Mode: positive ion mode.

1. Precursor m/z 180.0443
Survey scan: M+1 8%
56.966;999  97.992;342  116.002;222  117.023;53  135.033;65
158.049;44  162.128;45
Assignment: Reads as calcium adduct ion (CaC6H10N3O+). (p = 0.90). tR 20.5 min. CE 35.

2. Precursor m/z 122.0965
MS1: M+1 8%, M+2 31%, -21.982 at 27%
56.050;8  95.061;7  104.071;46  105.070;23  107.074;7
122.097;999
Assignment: Best ion formula, uncertain: C8H12N+. tR 20.5 min. CE 35.

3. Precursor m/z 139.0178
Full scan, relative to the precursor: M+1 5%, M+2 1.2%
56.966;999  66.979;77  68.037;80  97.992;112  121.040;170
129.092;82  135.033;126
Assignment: Reads as calcium adduct ion (CaC4H7N2O+). This scan alone may not settle the call. (p = 0.90). tR 20.6 min. CE 35.

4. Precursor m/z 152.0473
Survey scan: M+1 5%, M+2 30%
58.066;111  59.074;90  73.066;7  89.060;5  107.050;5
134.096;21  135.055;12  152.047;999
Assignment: [M+K]+ of C6H11NO; best candidate, uncertain: Caprolactam, OC1=NCCCCC1. Another ion of the same compound would help confirm this. (p = 0.66). tR 20.6 min. CE 35.
Peaks:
  m/z 58.066 C3H8N+ (loss of C3H3KO)
  m/z 73.066 C4H9O+ (loss of C2H2KN)
  m/z 152.047 C6H11KNO+ precursor

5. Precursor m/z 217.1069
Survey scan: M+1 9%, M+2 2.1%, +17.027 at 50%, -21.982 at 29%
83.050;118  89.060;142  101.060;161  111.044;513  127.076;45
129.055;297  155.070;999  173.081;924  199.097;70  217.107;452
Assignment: [M+H]+ of C10H16O5; best candidate, uncertain: Lactone G (AA-DEG), O=C1CCCCC(=O)OCCOCCO1. (p = 0.62). tR 20.6 min. CE 35.
Peaks:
  m/z 83.050 C5H7O+
  m/z 89.060 C4H9O2+
  m/z 101.060 C5H9O2+
  m/z 111.044 C6H7O2+
  m/z 127.076 C7H11O2+ (loss of C3H6O3)
  m/z 129.055 C6H9O3+ (loss of C4H8O2)
  m/z 155.070 C8H11O3+ (loss of C2H6O2)
  m/z 173.081 C8H13O4+ (loss of C2H4O)
  m/z 199.097 C10H15O4+ (loss of H2O)
  m/z 217.107 C10H17O5+ precursor
Possible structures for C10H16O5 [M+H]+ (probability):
  Lactone G (AA-DEG), O=C1CCCCC(=O)OCCOCCO1 (0.62)
  not listed (0.38)

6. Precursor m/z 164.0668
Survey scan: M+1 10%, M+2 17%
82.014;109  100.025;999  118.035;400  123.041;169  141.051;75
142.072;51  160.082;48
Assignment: Reads as magnesium adduct ion (MgC6H10N3O+). (p = 0.56). tR 20.6 min. CE 35.

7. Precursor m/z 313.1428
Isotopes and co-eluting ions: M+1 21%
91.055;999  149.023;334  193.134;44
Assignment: [M+H]+ of C19H20O4; probably Benzyl butyl phthalate, CCCCOC(=O)c1ccccc1C(=O)OCc1ccccc1 or a near isomer. Likely class: Benzene and substituted derivatives. (p = 0.86). tR 20.7 min. CE 35.
Peaks:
  m/z 91.055 C7H7+
  m/z 149.023 C8H5O3+
Possible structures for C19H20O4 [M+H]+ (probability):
  Benzyl butyl phthalate, CCCCOC(=O)c1ccccc1C(=O)OCc1ccccc1 (0.86)
  not listed (0.14)

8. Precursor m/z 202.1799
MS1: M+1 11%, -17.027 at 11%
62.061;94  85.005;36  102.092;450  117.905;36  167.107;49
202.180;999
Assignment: [M+H]+ of C11H23NO2; probably 4-Hydroxy-1-(2-hydroxyethyl)-2,2,6,6-tetramethylpiperidine, CC1(C)CC(O)CC(C)(C)N1CCO or a near isomer. (p = 0.82). tR 20.7 min. CE 35.
Peaks:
  m/z 62.061 C2H8NO+
  m/z 102.092 C5H12NO+
  m/z 202.180 C11H24NO2+ precursor
Possible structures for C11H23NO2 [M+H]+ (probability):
  4-Hydroxy-1-(2-hydroxyethyl)-2,2,6,6-tetramethylpiperidine, CC1(C)CC(O)CC(C)(C)N1CCO (0.28)
  not listed (0.72)

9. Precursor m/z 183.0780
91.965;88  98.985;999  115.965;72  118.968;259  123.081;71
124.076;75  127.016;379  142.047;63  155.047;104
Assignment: [M+H]+ of C6H15O4P; a weak lead is Triethyl phosphate, CCOP(=O)(OCC)OCC or something close to it. Likely class: Organic phosphoric acids and derivatives. (p = 0.64) The spectrum may be mixed. tR 20.8 min. CE 35.
Peaks:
  m/z 98.985 H4O4P+ (loss of C6H12)
  m/z 127.016 C2H8O4P+ (loss of C4H8)
  m/z 155.047 C4H12O4P+ (loss of C2H4)
Possible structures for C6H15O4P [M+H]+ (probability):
  Triethyl phosphate, CCOP(=O)(OCC)OCC (0.37)
  not listed (0.63)

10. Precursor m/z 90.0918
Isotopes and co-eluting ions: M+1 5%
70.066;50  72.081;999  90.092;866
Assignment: [M+H]+ of C4H11NO; a weak lead is Dimethylethanolamine, CN(C)CCO or something close to it. Likely class: Organonitrogen compounds. (p = 0.52). tR 20.8 min. CE 35.
Peaks:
  m/z 72.081 C4H10N+ (loss of H2O)
  m/z 90.092 C4H12NO+ precursor
Possible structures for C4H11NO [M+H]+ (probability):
  Dimethylethanolamine, CN(C)CCO (0.45)
  not listed (0.55)

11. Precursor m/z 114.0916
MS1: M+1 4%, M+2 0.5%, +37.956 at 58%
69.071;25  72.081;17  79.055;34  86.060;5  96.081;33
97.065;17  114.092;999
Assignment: Likely Caprolactam, OC1=NCCCCC1 (C6H11NO, [M+H]+). (p = 0.71). tR 20.8 min. CE 35.
Peaks:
  m/z 69.071 C5H9+ (loss of CH3NO)
  m/z 72.081 C4H10N+ (loss of C2H2O)
  m/z 79.055 C6H7+ (loss of H2O + NH3)
  m/z 86.060 C4H8NO+ (loss of C2H4)
  m/z 96.081 C6H10N+ (loss of H2O)
  m/z 97.065 C6H9O+ (loss of NH3)
  m/z 114.092 C6H12NO+ precursor
Possible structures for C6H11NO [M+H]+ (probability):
  Caprolactam, OC1=NCCCCC1 (0.71)
  not listed (0.29)

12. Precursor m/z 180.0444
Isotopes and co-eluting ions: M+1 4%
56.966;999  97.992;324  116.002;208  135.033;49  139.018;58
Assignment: Reads as calcium adduct ion (CaC6H10N3O+). (p = 0.90). tR 20.8 min. CE 35.

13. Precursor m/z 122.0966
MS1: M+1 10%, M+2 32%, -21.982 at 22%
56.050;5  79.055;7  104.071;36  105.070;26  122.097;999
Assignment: Likely formula C8H11N ([M+H]+, ion C8H12N+). (p = 0.73). tR 20.9 min. CE 35.
Peaks:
  m/z 56.050 C3H6N+ (loss of C5H6)
  m/z 79.055 C6H7+ (loss of C2H5N)
  m/z 105.070 C8H9+ (loss of NH3)
  m/z 122.097 C8H12N+ precursor
Possible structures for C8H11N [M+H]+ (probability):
  Phenethylamine, NCCc1ccccc1 (0.26)
  Phenylethylamine, CC(N)c1ccccc1 (0.06)
  8-azatetracyclo[5.2.0.02,4.03,9]nonane, C1CC2C3C4NC1C4C23 (0.05)
  not listed (0.63)

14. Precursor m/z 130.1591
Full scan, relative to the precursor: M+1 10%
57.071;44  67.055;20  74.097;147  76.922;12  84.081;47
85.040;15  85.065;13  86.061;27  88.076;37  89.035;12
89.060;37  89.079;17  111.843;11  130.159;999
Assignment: Composition C8H20N+; not identified further. tR 20.9 min. CE 35.

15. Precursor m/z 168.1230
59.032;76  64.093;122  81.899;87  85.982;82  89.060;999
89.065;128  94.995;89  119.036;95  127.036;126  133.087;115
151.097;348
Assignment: Best ion formula, uncertain: C6H18NO4+. This scan alone may not settle the call. (p = 0.88) The spectrum may be mixed. tR 20.9 min. CE 35.
Peaks:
  m/z 89.060 C4H9O2+ (loss of C2H9NO2)
  m/z 133.087 C6H13O3+ (loss of H2O + NH3)
  m/z 151.097 C6H15O4+ (loss of NH3)
Possible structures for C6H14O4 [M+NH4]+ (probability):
  Triethylene glycol, OCCOCCOCCO (0.24)
  not listed (0.76)

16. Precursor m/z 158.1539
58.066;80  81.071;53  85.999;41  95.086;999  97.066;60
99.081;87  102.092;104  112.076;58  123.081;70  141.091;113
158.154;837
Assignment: Likely formula C9H19NO ([M+H]+, ion C9H20NO+). (p = 0.70) The spectrum may be mixed. tR 20.9 min. CE 35.
Peaks:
  m/z 58.066 C3H8N+
  m/z 81.071 C6H9+ (loss of C3H11NO)
  m/z 95.086 C7H11+ (loss of C2H9NO)
  m/z 99.081 C6H11O+ (loss of C3H9N)
  m/z 102.092 C5H12NO+ (loss of C4H8)
  m/z 158.154 C9H20NO+ precursor

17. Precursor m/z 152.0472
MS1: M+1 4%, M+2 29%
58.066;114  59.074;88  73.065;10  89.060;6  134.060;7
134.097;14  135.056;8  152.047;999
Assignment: [M+K]+ of C6H11NO; best candidate, uncertain: Caprolactam, OC1=NCCCCC1. Another ion of the same compound would help confirm this. (p = 0.65). tR 21.0 min. CE 35.
Peaks:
  m/z 58.066 C3H8N+ (loss of C3H3KO)
  m/z 73.065 C4H9O+ (loss of C2H2KN)
  m/z 152.047 C6H11KNO+ precursor

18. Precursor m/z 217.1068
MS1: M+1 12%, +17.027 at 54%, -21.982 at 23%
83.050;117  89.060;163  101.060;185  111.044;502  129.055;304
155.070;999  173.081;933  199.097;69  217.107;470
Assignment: [M+H]+ of C10H16O5; best candidate, uncertain: Lactone G (AA-DEG), O=C1CCCCC(=O)OCCOCCO1. (p = 0.62). tR 21.0 min. CE 35.
Peaks:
  m/z 83.050 C5H7O+
  m/z 89.060 C4H9O2+
  m/z 101.060 C5H9O2+
  m/z 111.044 C6H7O2+
  m/z 129.055 C6H9O3+ (loss of C4H8O2)
  m/z 155.070 C8H11O3+ (loss of C2H6O2)
  m/z 173.081 C8H13O4+ (loss of C2H4O)
  m/z 199.097 C10H15O4+ (loss of H2O)
  m/z 217.107 C10H17O5+ precursor
Possible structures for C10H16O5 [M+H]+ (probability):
  Lactone G (AA-DEG), O=C1CCCCC(=O)OCCOCCO1 (0.62)
  not listed (0.38)

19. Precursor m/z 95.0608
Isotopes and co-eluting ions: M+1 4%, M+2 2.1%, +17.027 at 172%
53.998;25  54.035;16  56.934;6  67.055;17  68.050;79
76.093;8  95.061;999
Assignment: Likely formula C5H6N2 ([M+H]+, ion C5H7N2+). (p = 0.89). tR 21.0 min. CE 35.
Peaks:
  m/z 54.035 C3H4N+ (loss of C2H3N)
  m/z 68.050 C4H6N+ (loss of HCN)
  m/z 95.061 C5H7N2+ precursor
Possible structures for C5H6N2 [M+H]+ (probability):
  Glutaronitrile, N#CCCCC#N (0.14)
  2-methylpyrazine, Cc1cnccn1 (0.07)
  not listed (0.79)

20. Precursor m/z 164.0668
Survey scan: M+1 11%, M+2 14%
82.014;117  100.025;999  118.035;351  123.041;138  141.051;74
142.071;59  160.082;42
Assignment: Reads as magnesium adduct ion (MgC6H10N3O+). (p = 0.56). tR 21.0 min. CE 35.

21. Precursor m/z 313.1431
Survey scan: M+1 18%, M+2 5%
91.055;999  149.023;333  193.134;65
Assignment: [M+H]+ of C19H20O4; probably Benzyl butyl phthalate, CCCCOC(=O)c1ccccc1C(=O)OCc1ccccc1 or a near isomer. Likely class: Benzene and substituted derivatives. (p = 0.86). tR 21.0 min. CE 35.
Peaks:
  m/z 91.055 C7H7+
  m/z 149.023 C8H5O3+
Possible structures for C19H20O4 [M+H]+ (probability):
  Benzyl butyl phthalate, CCCCOC(=O)c1ccccc1C(=O)OCc1ccccc1 (0.86)
  not listed (0.14)

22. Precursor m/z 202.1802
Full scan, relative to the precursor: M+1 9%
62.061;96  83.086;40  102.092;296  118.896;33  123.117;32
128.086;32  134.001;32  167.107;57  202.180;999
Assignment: [M+H]+ of C11H23NO2; a weak lead is 4-Hydroxy-1-(2-hydroxyethyl)-2,2,6,6-tetramethylpiperidine, CC1(C)CC(O)CC(C)(C)N1CCO or something close to it. Likely class: Piperidines. (p = 0.50). tR 21.1 min. CE 35.
Peaks:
  m/z 62.061 C2H8NO+
  m/z 83.086 C6H11+
  m/z 102.092 C5H12NO+
  m/z 123.117 C9H15+ (loss of C2H9NO2)
  m/z 202.180 C11H24NO2+ precursor
Possible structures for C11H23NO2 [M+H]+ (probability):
  4-Hydroxy-1-(2-hydroxyethyl)-2,2,6,6-tetramethylpiperidine, CC1(C)CC(O)CC(C)(C)N1CCO (0.37)
  1-(2-hydroxyethyl)-2,2,5,6-tetramethylpiperidin-4-ol, CC1C(O)CC(C)(C)N(CCO)C1C (0.04)
  1-(2-hydroxyethyl)-2,2,5,5-tetramethylpiperidin-4-ol, CC1(C)CN(CCO)C(C)(C)CC1O (0.04)
  not listed (0.55)

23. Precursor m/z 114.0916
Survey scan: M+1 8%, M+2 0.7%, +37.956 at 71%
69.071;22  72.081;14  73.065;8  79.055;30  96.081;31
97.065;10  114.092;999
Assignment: Likely Caprolactam, OC1=NCCCCC1 (C6H11NO, [M+H]+). (p = 0.71). tR 21.2 min. CE 35.
Peaks:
  m/z 69.071 C5H9+ (loss of CH3NO)
  m/z 72.081 C4H10N+ (loss of C2H2O)
  m/z 73.065 C4H9O+ (loss of C2H3N)
  m/z 79.055 C6H7+ (loss of H2O + NH3)
  m/z 96.081 C6H10N+ (loss of H2O)
  m/z 97.065 C6H9O+ (loss of NH3)
  m/z 114.092 C6H12NO+ precursor
Possible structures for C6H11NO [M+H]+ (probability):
  Caprolactam, OC1=NCCCCC1 (0.71)
  not listed (0.29)

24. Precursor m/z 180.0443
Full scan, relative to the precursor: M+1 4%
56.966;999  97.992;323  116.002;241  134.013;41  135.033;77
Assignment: Reads as calcium adduct ion (CaC6H10N3O+). (p = 0.90). tR 21.2 min. CE 35.

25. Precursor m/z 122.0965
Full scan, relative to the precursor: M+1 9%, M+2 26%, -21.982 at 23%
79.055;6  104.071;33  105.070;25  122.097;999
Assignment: Composition C8H12N+; not identified further. tR 21.2 min. CE 35.

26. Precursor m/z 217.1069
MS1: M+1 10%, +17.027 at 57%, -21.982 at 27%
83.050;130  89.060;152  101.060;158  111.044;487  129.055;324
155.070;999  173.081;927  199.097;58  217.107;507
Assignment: [M+H]+ of C10H16O5; best candidate, uncertain: Lactone G (AA-DEG), O=C1CCCCC(=O)OCCOCCO1. (p = 0.62). tR 21.3 min. CE 35.
Peaks:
  m/z 83.050 C5H7O+
  m/z 89.060 C4H9O2+
  m/z 101.060 C5H9O2+
  m/z 111.044 C6H7O2+
  m/z 129.055 C6H9O3+ (loss of C4H8O2)
  m/z 155.070 C8H11O3+ (loss of C2H6O2)
  m/z 173.081 C8H13O4+ (loss of C2H4O)
  m/z 199.097 C10H15O4+ (loss of H2O)
  m/z 217.107 C10H17O5+ precursor
Possible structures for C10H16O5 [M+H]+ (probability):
  Lactone G (AA-DEG), O=C1CCCCC(=O)OCCOCCO1 (0.62)
  not listed (0.38)

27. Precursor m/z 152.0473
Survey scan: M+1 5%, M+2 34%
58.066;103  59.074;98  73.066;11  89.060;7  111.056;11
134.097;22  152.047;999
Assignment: [M+K]+ of C6H11NO; best candidate, uncertain: Caprolactam, OC1=NCCCCC1. Another ion of the same compound would help confirm this. (p = 0.67). tR 21.3 min. CE 35.
Peaks:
  m/z 58.066 C3H8N+ (loss of C3H3KO)
  m/z 73.066 C4H9O+ (loss of C2H2KN)
  m/z 152.047 C6H11KNO+ precursor

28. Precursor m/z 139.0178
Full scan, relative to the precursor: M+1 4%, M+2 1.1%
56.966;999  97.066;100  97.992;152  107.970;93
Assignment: Likely inorganic or metal-containing ion. (p = 0.65). tR 21.3 min. CE 35.

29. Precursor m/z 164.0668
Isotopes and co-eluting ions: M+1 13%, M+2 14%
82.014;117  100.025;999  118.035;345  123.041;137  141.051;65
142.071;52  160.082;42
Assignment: Reads as magnesium adduct ion (MgC6H10N3O+). (p = 0.56). tR 21.4 min. CE 35.

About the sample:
Run details: a blank or control run
Accession: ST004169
